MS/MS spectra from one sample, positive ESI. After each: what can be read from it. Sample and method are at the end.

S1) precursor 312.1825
81.0699 <115> = C6H9+, 93.0699 <132> = C7H9+, 95.0856 <229> = C7H11+, 97.0649 <114> = C6H9O+, 98.0601 <1000> = C5H8NO+
99.0441 <340> = C5H7O2+, 109.1013 <209> = C8H13+, 110.0965 <121> = C7H12N+, 208.1338 <223> = C12H18NO2+, 252.1602 <759> = C14H22NO3+
ID: Ion C16H26NO5+, likely [M+H]+ of C16H25NO5; structure open. Confidence 0.83. It comes off at 344 s.
Ranked candidates for C16H25NO5 [M+H]+: CC(=O)OC(C)C=CC(=O)NC1CC(C)C(CC=O)OC1C (in silico) 0.14 | other 0.86

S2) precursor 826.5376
89.0595 <1000> = C4H9O2+, 101.0596 <46> = C5H9O2+, 131.0703 <71> = C6H11O3+, 133.0859 <887>, 147.1016 <61> = C7H15O3+
175.0966 <64> = C8H15O4+, 177.1124 <195> = C8H17O4+, 191.1280 <34>, 221.1389 <51> = C10H21O5+, 826.5405 <49> = precursor
ID: Ion C37H80NO18+, likely [M+NH4]+ of C37H76O18; structure open. Confidence 0.76. It comes off at 348 s.
Ranked candidates for C37H76O18 [M+NH4]+: CCCOCCOCCOCCOCCOCCOCCOCCOCCOCCOCCOCCOCCOCCOCCOCCOCCOCCO 0.30 | other 0.70

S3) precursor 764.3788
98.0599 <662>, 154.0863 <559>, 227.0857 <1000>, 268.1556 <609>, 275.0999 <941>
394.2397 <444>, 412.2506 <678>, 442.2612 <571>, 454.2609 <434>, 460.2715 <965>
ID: Small ions: 154.0863 C8H12NO2+, 98.0599 C5H8NO+. No confident formula. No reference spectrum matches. It comes off at 351 s.

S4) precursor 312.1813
81.0699 <124> = C6H9+, 93.0699 <134> = C7H9+, 95.0855 <227> = C7H11+, 97.0648 <113> = C6H9O+, 98.0600 <1000> = C5H8NO+
99.0441 <363> = C5H7O2+, 109.1012 <231> = C8H13+, 110.0964 <138> = C7H12N+, 208.1335 <219> = C12H18NO2+, 252.1597 <740> = C14H22NO3+
ID: Ion C16H26NO5+, likely [M+H]+ of C16H25NO5; structure open. Confidence 0.83. It comes off at 352 s.
Ranked candidates for C16H25NO5 [M+H]+: CC(=O)OC(C)C=CC(=O)NC1CC(C)C(CC=O)OC1C (in silico) 0.14 | other 0.86

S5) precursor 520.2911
89.0597 <159>, 98.0600 <554> = C5H8NO+, 110.0965 <295> = C7H12N+, 128.1071 <468> = C7H14NO+, 154.0864 <519> = C8H12NO2+
180.1386 <202> = C11H18NO+, 208.1335 <135> = C12H18NO2+, 398.2701 <157> = C25H36NO3+, 442.2596 <294> = C26H36NO5+, 460.2700 <1000> = C26H38NO6+
ID: Tentatively CC(=O)OC(C)C=CC(=O)NC1CC(C)C(CC=C(C)C=CC2OC(CC=O)CC3(CO3)C2O)OC1C or a related isomer (C28H41NO8, [M+H]+). Confidence 0.51. It comes off at 353 s.
Ranked candidates: Thailanstatin D, CC(=O)OC(C)C=CC(=O)NC1CC(C)C(CC=C(C)C=CC2CC3(CO3)CC(CC(=O)O)O2)OC1C as [M+H]+ 0.20 | CC(=O)OC(C)C=CC(=O)NC1CC(C)C(CC=C(C)C=CC2OC(CC(=O)O)CC(CO)C2O)OC1C as [M+H-H2O]+ 0.04 | CC(=O)OC(C)C=CC(=O)NC1CC(C)C(CC=C(C)C=CC2OC(CC=O)CC3(CO3)C2O)OC1C as [M+H]+ 0.04 | other 0.72

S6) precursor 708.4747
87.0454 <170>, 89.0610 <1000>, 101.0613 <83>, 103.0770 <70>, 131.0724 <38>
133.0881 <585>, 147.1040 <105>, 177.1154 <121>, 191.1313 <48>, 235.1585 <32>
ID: Tentative composition C32H70NO15+. Another ion of the same compound would help confirm this. It comes off at 355 s.

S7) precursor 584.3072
98.0599 <427> = C5H8NO+, 99.0439 <273> = C5H7O2+, 110.0963 <182> = C7H12N+, 154.0862 <215> = C8H12NO2+, 208.1334 <283> = C12H18NO2+
334.2015 <213> = C19H28NO4+, 474.2486 <184> = C26H36NO7+, 492.2592 <1000> = C26H38NO8+, 552.2812 <251> = C28H42NO10+, 584.3058 <353> = precursor
ID: Ion C29H46NO11+, likely [M+H]+ of C29H45NO11; structure open. Confidence 0.84. It comes off at 355 s.

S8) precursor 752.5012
87.0440 <206> = C4H7O2+, 89.0597 <1000> = C4H9O2+, 101.0597 <102> = C5H9O2+, 103.0753 <103> = C5H11O2+, 131.0703 <60> = C6H11O3+
133.0860 <753>, 147.1016 <183> = C7H15O3+, 177.1123 <171> = C8H17O4+, 191.1280 <64> = C9H19O4+, 752.4986 <46> = precursor
ID: Ion C34H74NO16+, likely [M+NH4]+ of C34H70O16; structure open. Confidence 0.82. It comes off at 356 s.

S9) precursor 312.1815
81.0699 <125> = C6H9+, 93.0699 <142> = C7H9+, 95.0856 <240> = C7H11+, 97.0649 <115> = C6H9O+, 98.0601 <1000> = C5H8NO+
99.0441 <358> = C5H7O2+, 109.1013 <248> = C8H13+, 110.0965 <136> = C7H12N+, 208.1338 <221> = C12H18NO2+, 252.1603 <750> = C14H22NO3+
ID: Ion C16H26NO5+, likely [M+H]+ of C16H25NO5; structure open. Confidence 0.83. It comes off at 356 s.
Ranked candidates for C16H25NO5 [M+H]+: CC(=O)OC(C)C=CC(=O)NC1CC(C)C(CC=O)OC1C (in silico) 0.14 | other 0.86

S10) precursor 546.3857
87.0446 <130> = C4H7O2+, 89.0602 <1000> = C4H9O2+, 101.0604 <180> = C5H9O2+, 103.0760 <322> = C5H11O2+, 133.0869 <329>
147.1028 <322>, 161.1185 <40>, 191.1296 <87>, 205.1454 <58>, 249.1723 <44>
ID: Tentative composition C25H56NO11+. Confidence 0.61. It comes off at 360 s.
Ranked candidates for C25H52O11 [M+NH4]+: CCCCOCCOCCOCCOCCOCCOCCOCCOCCOCCOCCOC 0.24 | other 0.76

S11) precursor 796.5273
87.0438 <214> = C4H7O2+, 89.0594 <1000> = C4H9O2+, 101.0595 <96> = C5H9O2+, 103.0751 <94> = C5H11O2+, 131.0702 <58> = C6H11O3+
133.0858 <753>, 147.1015 <150> = C7H15O3+, 177.1122 <168> = C8H17O4+, 191.1279 <63> = C9H19O4+, 796.5289 <60> = precursor
ID: Ion C36H78NO17+, likely [M+NH4]+ of C36H74O17; structure open. Confidence 0.77. It comes off at 360 s.

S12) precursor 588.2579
89.0597 <191> = C4H9O2+, 98.0600 <591> = C5H8NO+, 154.0864 <438> = C8H12NO2+, 208.1333 <311> = C12H18NO2+, 268.1549 <246> = C14H22NO4+
316.2278 <431> = C20H30NO2+, 332.2224 <186> = C20H30NO3+, 412.2491 <893> = C25H34NO4+, 430.2594 <1000> = C25H36NO5+, 528.2348 <374> = C25H39NO9P+
ID: Ion C27H43NO11P+, likely [M+H]+ of C27H42NO11P; structure open. Confidence 0.82. It comes off at 362 s.

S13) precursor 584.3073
98.0600 <793> = C5H8NO+, 99.0440 <384> = C5H7O2+, 110.0965 <382> = C7H12N+, 154.0864 <483> = C8H12NO2+, 208.1335 <445> = C12H18NO2+
268.1549 <697> = C14H22NO4+, 278.1757 <337> = C16H24NO3+, 492.2586 <1000> = C26H38NO8+, 524.2824 <390>, 584.3068 <630> = precursor
ID: Ion C29H46NO11+, likely [M+H]+ of C29H45NO11; structure open. Confidence 0.82. It comes off at 367 s.

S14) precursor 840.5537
89.0594 <1000> = C4H9O2+, 101.0595 <75> = C5H9O2+, 103.0751 <56> = C5H11O2+, 131.0702 <66> = C6H11O3+, 133.0858 <909>
147.1014 <98> = C7H15O3+, 175.0965 <51> = C8H15O4+, 177.1122 <200> = C8H17O4+, 191.1279 <58> = C9H19O4+, 840.5563 <49> = precursor
ID: Tentative composition C38H82NO18+. Confidence 0.57. It comes off at 369 s.

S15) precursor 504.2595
98.0601 <458> = C5H8NO+, 99.0441 <235> = C5H7O2+, 110.0965 <631> = C7H12N+, 128.1071 <1000> = C7H14NO+, 154.0865 <593> = C8H12NO2+
193.0862 <270> = C11H13O3+, 208.1335 <294> = C12H18NO2+, 268.1550 <267> = C14H22NO4+, 426.2287 <156> = C25H32NO5+, 444.2384 <427> = C25H34NO6+
ID: Ion C27H38NO8+, likely [M+H]+ of C27H37NO8; structure open. Confidence 0.85. It comes off at 373 s.

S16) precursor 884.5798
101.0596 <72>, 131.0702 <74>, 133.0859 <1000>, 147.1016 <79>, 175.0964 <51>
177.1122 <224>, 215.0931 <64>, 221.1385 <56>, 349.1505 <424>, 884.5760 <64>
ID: Small ions: 147.1016 C7H15O3+, 131.0702 C6H11O3+, 101.0596 C5H9O2+. No confident formula. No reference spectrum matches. It comes off at 375 s.

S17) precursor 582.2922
87.0440 <219> = C4H7O2+, 89.0597 <1000> = C4H9O2+, 98.0601 <450> = C5H8NO+, 99.0441 <200> = C5H7O2+, 133.0861 <402>
154.0867 <240> = C8H12NO2+, 208.1339 <214> = C12H18NO2+, 352.2136 <644> = C19H30NO5+, 478.2817 <740> = C26H40NO7+, 582.2949 <236> = precursor
ID: Tentative composition C29H44NO11+. Confidence 0.73. It comes off at 376 s.

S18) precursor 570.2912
98.0601 <403> = C5H8NO+, 99.0441 <146> = C5H7O2+, 154.0865 <128> = C8H12NO2+, 208.1337 <227> = C12H18NO2+, 252.1600 <1000> = C14H22NO3+
253.1678 <257> = C14H23NO3+•, 268.1552 <143> = C14H22NO4+, 312.1815 <223> = C16H26NO5+, 338.1971 <129> = C18H28NO5+, 476.2649 <200> = C26H38NO7+
ID: Ion C28H44NO11+, likely [M+H]+ of C28H43NO11; structure open. Confidence 0.80. It comes off at 376 s.

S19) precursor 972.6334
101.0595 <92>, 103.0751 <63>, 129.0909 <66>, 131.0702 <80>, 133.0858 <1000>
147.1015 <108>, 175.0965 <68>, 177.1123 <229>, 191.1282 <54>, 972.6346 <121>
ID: Small ions: 147.1015 C7H15O3+, 131.0702 C6H11O3+, 129.0909 C7H13O2+, 101.0595 C5H9O2+. No confident formula. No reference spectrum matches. It comes off at 378 s.

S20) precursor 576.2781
98.0597 <96> = C5H8NO+, 185.0419 <151> = C6H10NaO5+, 284.1620 <87> = C16H23NNaO2+, 332.2221 <52> = C20H30NO3+, 354.2037 <485> = C20H29NNaO3+
414.2254 <310> = C22H33NNaO5+, 446.2147 <992> = C22H33NNaO7+, 494.2744 <73>, 516.2557 <627> = C26H39NNaO8+, 576.2774 <1000> = precursor
ID: Tentative composition C28H43NNaO10+. Another ion of the same compound would help confirm this. Confidence 0.60. It comes off at 381 s.

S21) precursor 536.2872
98.0600 <1000> = C5H8NO+, 99.0442 <224> = C5H7O2+, 110.0965 <316> = C7H12N+, 128.1071 <374> = C7H14NO+, 154.0866 <721> = C8H12NO2+
155.0897 <259>, 268.1559 <210>, 447.2589 <221> = C22H39O9+, 459.2592 <245> = C23H39O9+, 477.2701 <986>
ID: Tentatively Thailanstatin A, CC(=O)OC(C)C=CC(=O)NC1CC(C)C(CC=C(C)C=CC2OC(CC(=O)O)CC3(CO3)C2O)OC1C or a related isomer (C28H41NO9, [M+H]+). Confidence 0.51. It comes off at 381 s.
Ranked candidates for C28H41NO9 [M+H]+: Thailanstatin A, CC(=O)OC(C)C=CC(=O)NC1CC(C)C(CC=C(C)C=CC2OC(CC(=O)O)CC3(CO3)C2O)OC1C 0.13 | other 0.87

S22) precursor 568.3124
98.0600 <625> = C5H8NO+, 110.0964 <175> = C7H12N+, 128.1070 <207> = C7H14NO+, 154.0864 <418> = C8H12NO2+, 208.1335 <250> = C12H18NO2+
268.1549 <633> = C14H22NO4+, 414.2648 <203> = C25H36NO4+, 432.2753 <621> = C25H38NO5+, 458.2543 <341> = C26H36NO6+, 476.2645 <1000> = C26H38NO7+
ID: Ion C29H46NO10+, likely [M+H]+ of C29H45NO10; structure open. Confidence 0.84. It comes off at 382 s.

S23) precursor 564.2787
98.0597 <91> = C5H8NO+, 340.1886 <209> = C19H27NNaO3+, 354.2039 <422> = C20H29NNaO3+, 412.2105 <105>, 414.2261 <475>
430.2207 <203> = C22H33NNaO6+, 486.2462 <334> = C25H37NNaO7+, 504.2568 <743> = C25H39NNaO8+, 546.2675 <177> = C27H41NNaO9+, 564.2785 <1000> = precursor
ID: Tentatively CC(=O)OC(C)C=CC(=O)NC1CC(C)C(CC=C(C)C=CC2OC(C)(O)C(O)C(O)(CO)C2O)OC1C or a related isomer (C27H43NO10, [M+Na]+). Confidence 0.51. It comes off at 383 s.
Ranked candidates for C27H43NO10 [M+Na]+: CC(=O)OC(C)C=CC(=O)NC1CC(C)C(CC=C(C)C=CC2OC(C)(O)C(O)C(O)(CO)C2O)OC1C 0.37 | other 0.63

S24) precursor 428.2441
73.0283 <157> = C3H5O2+, 87.0441 <166> = C4H7O2+, 89.0596 <586>, 98.0600 <1000> = C5H8NO+, 103.0753 <228> = C5H11O2+
111.0442 <170> = C6H7O2+, 133.0863 <167>, 154.0866 <351> = C8H12NO2+, 208.1343 <163> = C12H18NO2+, 428.2454 <631> = precursor
ID: Tentative composition C25H34NO5+. Possibly formed in the source. Confidence 0.52. It comes off at 383 s.

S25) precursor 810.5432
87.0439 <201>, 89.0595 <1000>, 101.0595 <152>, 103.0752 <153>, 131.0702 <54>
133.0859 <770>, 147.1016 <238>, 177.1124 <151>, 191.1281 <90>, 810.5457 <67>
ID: Small ions: 147.1016 C7H15O3+, 131.0702 C6H11O3+, 103.0752 C5H11O2+, 101.0595 C5H9O2+, 89.0595 C4H9O2+, 87.0439 C4H7O2+. Possible markers: 89.0595 (polyethylene glycol unit). No confident formula. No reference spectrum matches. It comes off at 384 s.

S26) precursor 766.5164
87.0438 <163> = C4H7O2+, 89.0594 <1000> = C4H9O2+, 101.0595 <109> = C5H9O2+, 103.0751 <98> = C5H11O2+, 131.0702 <50> = C6H11O3+
133.0858 <850>, 147.1015 <156> = C7H15O3+, 177.1123 <172> = C8H17O4+, 191.1280 <82> = C9H19O4+, 235.1545 <49> = C11H23O5+
ID: Ion C35H76NO16+, likely [M+NH4]+ of C35H72O16; structure open. Confidence 0.85. It comes off at 386 s.

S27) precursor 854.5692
101.0595 <140> = C5H9O2+, 103.0751 <107> = C5H11O2+, 129.0909 <57> = C7H13O2+, 131.0702 <65> = C6H11O3+, 133.0858 <1000>
147.1015 <185> = C7H15O3+, 177.1122 <196> = C8H17O4+, 191.1280 <103> = C9H19O4+, 235.1545 <61> = C11H23O5+, 854.5716 <73> = precursor
ID: Tentative composition C39H84NO18+. Confidence 0.67. It comes off at 391 s.

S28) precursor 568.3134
89.0597 <327> = C4H9O2+, 98.0600 <767> = C5H8NO+, 110.0964 <356> = C7H12N+, 128.1071 <339> = C7H14NO+, 154.0864 <577> = C8H12NO2+
208.1336 <417> = C12H18NO2+, 268.1550 <1000> = C14H22NO4+, 294.1708 <961> = C16H24NO4+, 458.2543 <333> = C26H36NO6+, 476.2644 <864> = C26H38NO7+
ID: Ion C29H46NO10+, likely [M+H]+ of C29H45NO10; structure open. Confidence 0.83. It comes off at 391 s.

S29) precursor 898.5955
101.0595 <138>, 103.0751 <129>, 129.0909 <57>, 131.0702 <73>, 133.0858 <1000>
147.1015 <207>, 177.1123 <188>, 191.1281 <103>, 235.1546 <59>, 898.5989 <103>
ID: Small ions: 147.1015 C7H15O3+, 131.0702 C6H11O3+, 129.0909 C7H13O2+, 101.0595 C5H9O2+. No confident formula. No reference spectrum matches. It comes off at 392 s.

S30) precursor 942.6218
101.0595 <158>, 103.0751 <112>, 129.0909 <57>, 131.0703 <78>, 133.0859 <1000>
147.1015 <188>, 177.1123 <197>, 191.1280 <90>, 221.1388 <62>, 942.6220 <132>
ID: Small ions: 147.1015 C7H15O3+, 131.0703 C6H11O3+, 129.0909 C7H13O2+, 101.0595 C5H9O2+. No confident formula. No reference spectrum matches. It comes off at 395 s.

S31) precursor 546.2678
87.0440 <383> = C4H7O2+, 89.0597 <801> = C4H9O2+, 101.0597 <173> = C5H9O2+, 103.0390 <1000> = C4H7O3+, 133.0861 <466>
340.1898 <155>, 380.2219 <180> = C24H30NO3+, 440.2433 <343> = C26H34NO5+, 486.2524 <432>, 546.2753 <496>
ID: Ion C27H41NNaO9+, likely [M+Na]+ of C27H41NO9; structure open. Likely class: Fatty Acyls. A better scan would help confirm this. Confidence 0.93. It comes off at 396 s.
Ranked candidates for C27H41NO9 [M+Na]+: CC(=O)OC(C)C=CC(=O)NC1CC(C)C(CC=C(C)C=CC2OC(C)(O)C(O)C3(CO3)C2O)OC1C 0.25 | other 0.75

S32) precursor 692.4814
87.0441 <182> = C4H7O2+, 89.0597 <1000> = C4H9O2+, 101.0599 <224> = C5H9O2+, 103.0755 <291> = C5H11O2+, 133.0862 <428>
147.1019 <228> = C7H15O3+, 177.1128 <52> = C8H17O4+, 191.1285 <83> = C9H19O4+, 205.1442 <57> = C10H21O4+, 560.2865 <55>
ID: Ion C32H70NO14+, likely [M+NH4]+ of C32H66O14; structure open. Likely class: Organooxygen compounds. Confidence 0.81. It comes off at 399 s.

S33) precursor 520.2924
98.0600 <330> = C5H8NO+, 110.0964 <97> = C7H12N+, 128.1070 <98> = C7H14NO+, 145.1013 <71> = C11H13+, 154.0864 <216> = C8H12NO2+
159.1170 <85> = C12H15+, 180.1386 <85> = C11H18NO+, 208.1334 <125> = C12H18NO2+, 268.1549 <97> = C14H22NO4+, 460.2691 <1000> = C26H38NO6+
ID: Tentatively CC(=O)OC(C)C=CC(=O)NC1CC(C)C(CC=C(C)C=CC2OC(CC=O)CC3(CO3)C2O)OC1C or a related isomer (C28H41NO8, [M+H]+). Confidence 0.51. It comes off at 399 s.
Ranked candidates: Thailanstatin D, CC(=O)OC(C)C=CC(=O)NC1CC(C)C(CC=C(C)C=CC2CC3(CO3)CC(CC(=O)O)O2)OC1C as [M+H]+ 0.20 | CC(=O)OC(C)C=CC(=O)NC1CC(C)C(CC=C(C)C=CC2OC(CC(=O)O)CC(CO)C2O)OC1C as [M+H-H2O]+ 0.04 | CC(=O)OC(C)C=CC(=O)NC1CC(C)C(CC=C(C)C=CC2OC(CC=O)CC3(CO3)C2O)OC1C as [M+H]+ 0.04 | other 0.72

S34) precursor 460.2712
79.0539 <114> = C6H7+, 89.0593 <440>, 98.0596 <697> = C5H8NO+, 107.0487 <156> = C7H7O+, 133.0856 <198>
154.0859 <235> = C8H12NO2+, 159.1163 <115> = C12H15+, 180.1382 <111> = C11H18NO+, 208.1331 <165> = C12H18NO2+, 460.2693 <1000> = precursor
ID: Ion C26H38NO6+, likely [M+H]+ of C26H37NO6; structure open. Confidence 0.84. It comes off at 399 s.

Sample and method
Source: Burkholderia
Instrument: Orbitrap ID-X
Method: Orbitrap ID-X LC-MS/MS
Extract: XAD resin
Study: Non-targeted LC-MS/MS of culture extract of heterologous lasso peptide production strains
